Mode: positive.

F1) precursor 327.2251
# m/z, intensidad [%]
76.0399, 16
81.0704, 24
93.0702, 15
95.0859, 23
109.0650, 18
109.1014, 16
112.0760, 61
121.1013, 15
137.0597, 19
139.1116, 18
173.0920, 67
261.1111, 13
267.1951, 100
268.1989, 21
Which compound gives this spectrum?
Fragments with one fitting formula: 112.0760 C6H10NO+, 109.1014 C8H13+, 109.0650 C7H9O+, 95.0859 C7H11+, 93.0702 C7H9+, 81.0704 C6H9+, 76.0399 C2H6NO2+. It comes off at 243 s.

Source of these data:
Listed for the study as a whole: Homo sapiens, environmental samples
MS platform: Orbitrap (Q-Exactive)
Study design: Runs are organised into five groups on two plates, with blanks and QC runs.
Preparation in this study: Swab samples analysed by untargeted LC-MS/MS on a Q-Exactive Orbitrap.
Material: swab
MassIVE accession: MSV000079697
